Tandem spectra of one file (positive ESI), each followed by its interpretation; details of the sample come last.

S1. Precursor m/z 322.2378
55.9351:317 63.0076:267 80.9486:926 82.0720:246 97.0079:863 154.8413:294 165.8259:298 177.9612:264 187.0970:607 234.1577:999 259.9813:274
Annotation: Ion formula probably C19H32NO3+. Much of the strong signal is not assigned to this ion. Observed at 92 s. Energy setting: 27.5.

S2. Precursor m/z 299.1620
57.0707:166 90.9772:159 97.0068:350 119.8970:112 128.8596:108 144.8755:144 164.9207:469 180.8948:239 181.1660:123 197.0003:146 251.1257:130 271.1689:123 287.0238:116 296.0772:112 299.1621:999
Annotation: Composition C17H24NaO3+; not identified further. Another ion of the same compound would help confirm this. Observed at 91 s. Energy setting: 27.5.

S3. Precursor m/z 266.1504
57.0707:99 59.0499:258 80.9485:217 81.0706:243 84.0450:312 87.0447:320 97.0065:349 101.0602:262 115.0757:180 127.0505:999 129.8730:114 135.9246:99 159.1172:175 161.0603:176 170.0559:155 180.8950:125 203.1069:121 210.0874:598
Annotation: Neutral losses: C4H8 to 210.0874. Low-mass fragments fit 159.1172 C12H15+, 127.0505 C5H7N2O2+, 115.0757 C6H11O2+, 101.0602 C5H9O2+, 87.0447 C4H7O2+, 84.0450 C4H6NO+, 81.0706 C6H9+. Commonly read as 84.0450 (glutamate or glutamine fragment), though other structures fit. The spectrum may be mixed. Observed at 88 s. Energy setting: 27.5.

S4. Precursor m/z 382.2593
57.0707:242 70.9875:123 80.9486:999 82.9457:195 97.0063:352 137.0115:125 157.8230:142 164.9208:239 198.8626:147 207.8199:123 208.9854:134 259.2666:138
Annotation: Ion formula probably C21H36NO5+. This scan alone may not settle the call. Much of the strong signal is not assigned to this ion. Observed at 92 s. Energy setting: 27.5.

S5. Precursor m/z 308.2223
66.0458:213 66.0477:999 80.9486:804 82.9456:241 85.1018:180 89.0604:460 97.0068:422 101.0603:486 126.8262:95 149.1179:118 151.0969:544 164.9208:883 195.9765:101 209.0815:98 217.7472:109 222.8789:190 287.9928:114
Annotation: Low-mass fragments fit 149.1179 C7H17O3+, 101.0603 C5H9O2+, 89.0604 C4H9O2+, 85.1018 C6H13+. Commonly read as 89.0604 (polyethylene glycol unit), though other structures fit. The spectrum may be mixed. Observed at 90 s. Energy setting: 27.5.

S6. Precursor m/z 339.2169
57.0707:64[C4H9+] 65.9739:220 80.9485:82 82.9456:31 97.0075:65 164.9208:267 181.0499:48[C9H9O4+ (loss of C10H22O)] 191.1067:34 209.1176:749[C12H17O3+ (loss of C7H14O2)] 212.9727:71 222.8794:108 237.1125:999[C13H17O4+ (loss of C6H14O)] 265.1808:34 280.9626:22 283.1541:94[C15H23O5+ (loss of C4H8)] 293.1749:44[C17H25O4+ (loss of C2H6O)] 293.2117:52[C18H29O3+ (loss of CH2O2)] 294.6766:22
Annotation: Ion formula probably C19H31O5+. Confidence 0.51. Observed at 89 s. Energy setting: 27.5.

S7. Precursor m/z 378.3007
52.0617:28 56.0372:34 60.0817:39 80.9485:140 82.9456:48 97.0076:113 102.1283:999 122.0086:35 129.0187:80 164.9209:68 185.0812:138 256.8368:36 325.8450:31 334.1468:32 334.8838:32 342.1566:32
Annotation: Candidate ion formulas, none certain: C23H40NO3+ (22% of fragment height). Low-mass fragments fit 129.0187 C5H5O4+, 102.1283 C6H16N+. Observed at 90 s. Energy setting: 27.5.

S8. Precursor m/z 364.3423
63.0311:36 73.0291:44[C3H5O2+] 80.9486:180 88.0764:346 88.1128:999 89.0603:117 97.0069:117 149.1175:40[C7H17O3+] 151.0968:169[C6H15O4+] 164.9207:194 188.1881:38 197.1913:40[C13H25O+ (loss of C7H21NO3)] 292.3464:39 306.8520:307 335.3638:44
Annotation: Ion formula probably C20H46NO4+. The call may need more than this one scan. Confidence 0.64. The spectrum may be mixed. Observed at 88 s. Energy setting: 27.5.

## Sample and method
Organism: Homo sapiens
Mass spectrometer: Thermo Q Exactive Orbitrap
Study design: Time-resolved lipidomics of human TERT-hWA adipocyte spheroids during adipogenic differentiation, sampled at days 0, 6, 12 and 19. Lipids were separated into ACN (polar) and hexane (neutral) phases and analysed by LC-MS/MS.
Treatment: adipogenic differentiation cocktail
Extract: hexane phase
Strain: TERT-hWA
Time: day 19
Material: Adipocyte spheroids
Method: hexane phase; reversed phase C18; positive mode
Project: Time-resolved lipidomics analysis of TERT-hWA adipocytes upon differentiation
